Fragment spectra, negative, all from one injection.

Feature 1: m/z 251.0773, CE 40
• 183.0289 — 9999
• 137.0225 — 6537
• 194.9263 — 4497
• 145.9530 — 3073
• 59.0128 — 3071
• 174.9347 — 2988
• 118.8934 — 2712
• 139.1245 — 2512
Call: Ion formula probably C9H15O8-. Much of the strong signal is not assigned to this ion. The spectrum may be mixed. Eluted at 225 s.

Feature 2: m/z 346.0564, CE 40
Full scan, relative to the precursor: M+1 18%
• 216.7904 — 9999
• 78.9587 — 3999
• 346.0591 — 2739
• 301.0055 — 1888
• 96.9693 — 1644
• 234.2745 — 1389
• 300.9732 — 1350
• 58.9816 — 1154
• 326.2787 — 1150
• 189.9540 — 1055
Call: Ion formula probably C10H13N5O7P-. A better scan would help confirm this. Much of the strong signal is not assigned to this ion. Eluted at 226 s.

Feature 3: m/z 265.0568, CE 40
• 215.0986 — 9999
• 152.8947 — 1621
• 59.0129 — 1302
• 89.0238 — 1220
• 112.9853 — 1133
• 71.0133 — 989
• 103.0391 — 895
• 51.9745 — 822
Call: No confident match or formula. The spectrum may be mixed. Eluted at 223 s.

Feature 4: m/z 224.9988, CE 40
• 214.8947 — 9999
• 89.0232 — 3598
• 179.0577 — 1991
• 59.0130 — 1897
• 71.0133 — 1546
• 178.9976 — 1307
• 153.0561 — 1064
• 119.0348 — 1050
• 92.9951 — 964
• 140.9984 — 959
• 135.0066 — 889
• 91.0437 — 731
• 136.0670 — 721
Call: Unassigned. The spectrum may be mixed. Eluted at 226 s.

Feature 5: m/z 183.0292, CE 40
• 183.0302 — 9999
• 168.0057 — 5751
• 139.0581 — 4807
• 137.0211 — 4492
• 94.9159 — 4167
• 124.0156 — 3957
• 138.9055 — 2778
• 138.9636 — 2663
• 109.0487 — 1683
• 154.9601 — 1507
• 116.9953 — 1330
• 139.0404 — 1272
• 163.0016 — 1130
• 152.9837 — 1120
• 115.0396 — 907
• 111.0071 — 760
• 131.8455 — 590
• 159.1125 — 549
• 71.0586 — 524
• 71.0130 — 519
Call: Ion formula probably C8H7O5-. A better scan would help confirm this. The spectrum may be mixed. Eluted at 227 s.

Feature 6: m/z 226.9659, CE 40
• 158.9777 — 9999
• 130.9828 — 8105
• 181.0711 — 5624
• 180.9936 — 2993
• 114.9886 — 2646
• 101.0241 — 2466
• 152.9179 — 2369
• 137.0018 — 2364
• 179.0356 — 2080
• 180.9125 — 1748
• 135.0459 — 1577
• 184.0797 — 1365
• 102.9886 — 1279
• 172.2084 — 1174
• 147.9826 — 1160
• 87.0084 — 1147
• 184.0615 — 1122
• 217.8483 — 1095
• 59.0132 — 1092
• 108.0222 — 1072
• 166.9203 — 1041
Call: Reads as inorganic or metal-containing ion. (p = 0.80) The spectrum may be mixed. Eluted at 224 s.

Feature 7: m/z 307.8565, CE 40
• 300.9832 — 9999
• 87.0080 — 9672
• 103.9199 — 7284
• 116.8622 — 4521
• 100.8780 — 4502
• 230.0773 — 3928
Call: Ion formula probably C7H4Br2NO3-. A better scan would help confirm this. Much of the strong signal is not assigned to this ion. The spectrum may be mixed. Eluted at 225 s.

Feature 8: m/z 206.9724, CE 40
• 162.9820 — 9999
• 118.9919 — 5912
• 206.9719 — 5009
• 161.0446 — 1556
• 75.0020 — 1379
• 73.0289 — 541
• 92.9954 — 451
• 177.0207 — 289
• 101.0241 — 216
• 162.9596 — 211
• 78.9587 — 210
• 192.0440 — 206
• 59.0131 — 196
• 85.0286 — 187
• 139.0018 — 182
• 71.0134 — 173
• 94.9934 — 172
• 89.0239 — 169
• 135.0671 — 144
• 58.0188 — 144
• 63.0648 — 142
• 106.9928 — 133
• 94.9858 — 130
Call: Mass differences fit CO2 to 162.9820. The spectrum may be mixed. Eluted at 222 s.

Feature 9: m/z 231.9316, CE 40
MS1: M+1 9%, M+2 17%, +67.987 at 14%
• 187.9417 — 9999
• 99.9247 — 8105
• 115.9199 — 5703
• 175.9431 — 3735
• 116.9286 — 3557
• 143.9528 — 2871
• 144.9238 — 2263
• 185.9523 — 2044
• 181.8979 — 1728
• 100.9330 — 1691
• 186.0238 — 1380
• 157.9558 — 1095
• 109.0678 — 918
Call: Reads as inorganic or metal-containing ion. (p = 0.80). Eluted at 227 s.

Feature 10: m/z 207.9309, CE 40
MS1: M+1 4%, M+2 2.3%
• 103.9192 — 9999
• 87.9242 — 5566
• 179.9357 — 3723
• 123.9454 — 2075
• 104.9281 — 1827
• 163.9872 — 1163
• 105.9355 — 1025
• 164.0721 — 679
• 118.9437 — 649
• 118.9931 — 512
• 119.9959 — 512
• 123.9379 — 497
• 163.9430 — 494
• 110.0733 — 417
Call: Reads as inorganic or metal-containing ion. (p = 0.80). Eluted at 227 s.

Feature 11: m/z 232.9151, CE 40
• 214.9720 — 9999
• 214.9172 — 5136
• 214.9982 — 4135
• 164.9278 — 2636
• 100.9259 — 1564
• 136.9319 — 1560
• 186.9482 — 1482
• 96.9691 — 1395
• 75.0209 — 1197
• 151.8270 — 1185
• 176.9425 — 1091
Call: Reads as inorganic or metal-containing ion. (p = 0.80) The spectrum may be mixed. Eluted at 225 s.

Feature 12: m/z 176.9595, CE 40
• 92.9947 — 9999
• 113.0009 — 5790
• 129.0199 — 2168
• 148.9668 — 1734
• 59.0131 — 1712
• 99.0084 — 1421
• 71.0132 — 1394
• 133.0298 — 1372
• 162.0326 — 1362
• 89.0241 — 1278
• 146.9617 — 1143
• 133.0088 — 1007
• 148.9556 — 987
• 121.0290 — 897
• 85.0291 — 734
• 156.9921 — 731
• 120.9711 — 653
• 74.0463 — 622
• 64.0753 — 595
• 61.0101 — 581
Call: No confident match or formula. The spectrum may be mixed. Eluted at 222 s.

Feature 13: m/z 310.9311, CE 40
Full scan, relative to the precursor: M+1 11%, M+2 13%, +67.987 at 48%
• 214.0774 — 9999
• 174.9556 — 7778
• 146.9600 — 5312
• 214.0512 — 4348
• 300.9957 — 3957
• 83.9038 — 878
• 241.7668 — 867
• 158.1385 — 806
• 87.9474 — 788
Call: Reads as inorganic or metal-containing ion. A better scan would help confirm this. (p = 0.78). Eluted at 222 s.

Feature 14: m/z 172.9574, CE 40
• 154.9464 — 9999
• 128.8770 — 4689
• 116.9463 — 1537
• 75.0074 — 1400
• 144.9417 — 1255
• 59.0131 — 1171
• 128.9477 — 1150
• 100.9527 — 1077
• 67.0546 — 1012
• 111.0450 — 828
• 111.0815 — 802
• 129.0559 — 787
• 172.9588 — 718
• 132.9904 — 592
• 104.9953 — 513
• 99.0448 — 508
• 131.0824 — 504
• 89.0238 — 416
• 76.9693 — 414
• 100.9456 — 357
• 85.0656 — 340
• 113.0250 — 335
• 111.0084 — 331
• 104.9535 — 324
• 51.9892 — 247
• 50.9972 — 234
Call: Reads as inorganic or metal-containing ion. (p = 0.80) The spectrum may be mixed. Eluted at 226 s.

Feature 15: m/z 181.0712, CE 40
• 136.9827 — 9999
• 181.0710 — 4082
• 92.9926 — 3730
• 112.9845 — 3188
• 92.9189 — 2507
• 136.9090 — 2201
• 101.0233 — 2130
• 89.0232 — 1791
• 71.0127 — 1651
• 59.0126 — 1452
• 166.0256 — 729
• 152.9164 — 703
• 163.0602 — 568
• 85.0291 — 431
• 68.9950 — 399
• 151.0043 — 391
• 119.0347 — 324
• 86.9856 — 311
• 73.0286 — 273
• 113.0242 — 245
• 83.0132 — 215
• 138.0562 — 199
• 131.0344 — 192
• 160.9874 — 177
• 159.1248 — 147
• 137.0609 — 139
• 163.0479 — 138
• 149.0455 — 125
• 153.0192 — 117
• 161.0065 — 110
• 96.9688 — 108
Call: The ion is C6H13O6-. A better scan would help confirm this. Much of the strong signal is not assigned to this ion. The spectrum may be mixed. Eluted at 222 s.

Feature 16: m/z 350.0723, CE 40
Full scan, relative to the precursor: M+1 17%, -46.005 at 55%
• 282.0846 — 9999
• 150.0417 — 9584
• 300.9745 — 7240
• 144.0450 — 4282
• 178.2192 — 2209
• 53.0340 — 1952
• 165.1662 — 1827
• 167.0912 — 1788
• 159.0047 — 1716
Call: Ion formula probably C11H13N5NaO7-. This ion alone may not settle the call. Eluted at 225 s.

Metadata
Species: Triticum aestivum
MS platform: Thermo Q Exactive HF-X Orbitrap
Preparation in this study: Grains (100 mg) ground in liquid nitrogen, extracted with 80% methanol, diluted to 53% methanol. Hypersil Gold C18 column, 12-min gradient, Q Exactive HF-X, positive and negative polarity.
Sample metadata: material: grain; method: negative polarity, C18; strain: Zhengmai 7698; extract: 80% methanol; cultivar: ZM7698
Data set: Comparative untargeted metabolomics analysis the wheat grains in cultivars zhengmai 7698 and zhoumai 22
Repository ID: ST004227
